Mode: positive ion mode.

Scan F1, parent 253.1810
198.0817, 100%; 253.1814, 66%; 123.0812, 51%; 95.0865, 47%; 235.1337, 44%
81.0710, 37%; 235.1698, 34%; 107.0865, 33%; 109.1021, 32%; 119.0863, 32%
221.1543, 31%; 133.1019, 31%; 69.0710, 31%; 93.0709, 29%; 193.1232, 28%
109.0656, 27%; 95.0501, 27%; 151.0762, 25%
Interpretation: Ion C15H25O3+, likely [M+H]+ of C15H24O3; structure open. It comes off at 534 s.
Annotated peaks: m/z 69.0710 C5H9+; m/z 81.0710 C6H9+; m/z 93.0709 C7H9+; m/z 95.0501 C6H7O+; m/z 95.0865 C7H11+; m/z 107.0865 C8H11+; m/z 109.0656 C7H9O+; m/z 109.1021 C8H13+; m/z 119.0863 C9H11+; m/z 151.0762 C9H11O2+; m/z 193.1232 C12H17O2+ loss of C3H8O; m/z 221.1543 C14H21O2+ loss of CH4O; m/z 235.1698 C15H23O2+ loss of H2O; m/z 253.1814 precursor

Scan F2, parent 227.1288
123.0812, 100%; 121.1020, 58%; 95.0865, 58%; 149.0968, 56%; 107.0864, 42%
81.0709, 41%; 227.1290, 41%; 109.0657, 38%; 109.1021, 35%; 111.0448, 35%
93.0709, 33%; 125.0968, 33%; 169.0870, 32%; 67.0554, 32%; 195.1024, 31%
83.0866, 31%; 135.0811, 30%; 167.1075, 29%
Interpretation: Losses from the precursor: CH4O to 195.1024, C2H4O2 to 167.1075, C5H8O4 to 95.0865, C6H10O4 to 81.0709. Small ions: 111.0448 C6H7O2+, 109.1021 C8H13+, 109.0657 C7H9O+, 107.0864 C8H11+, 95.0865 C7H11+, 93.0709 C7H9+, 83.0866 C6H11+, 81.0709 C6H9+, 67.0554 C5H7+. It comes off at 537 s.

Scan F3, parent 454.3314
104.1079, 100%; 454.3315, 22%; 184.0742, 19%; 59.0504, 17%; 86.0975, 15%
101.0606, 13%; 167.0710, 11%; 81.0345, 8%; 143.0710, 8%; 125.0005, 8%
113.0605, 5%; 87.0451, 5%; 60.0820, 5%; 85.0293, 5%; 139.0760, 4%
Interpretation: Likely the lipid LPC O-14:0 (C22H48NO6P, [M+H]+). It comes off at 539 s.
Annotated peaks: m/z 59.0504 C3H7O+; m/z 60.0820 C3H10N+; m/z 81.0345 C5H5O+; m/z 85.0293 C4H5O2+; m/z 86.0975 C5H12N+; m/z 87.0451 C4H7O2+; m/z 101.0606 C5H9O2+; m/z 104.1079 C5H14NO+; m/z 113.0605 C6H9O2+; m/z 125.0005 C2H6O4P+; m/z 139.0760 C8H11O2+; m/z 143.0710 C7H11O3+; m/z 167.0710 C9H11O3+; m/z 184.0742 C5H15NO4P+; m/z 454.3315 precursor

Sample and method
Listed for the study as a whole: Synechococcus, environmental samples
Mass spectrometer: Q Exactive
Run details: method: Pos mode, MS2
Data set: Dissolved organic matter and algal extract Interlab Study 2021
Keywords: Marine water, Phytoplankton
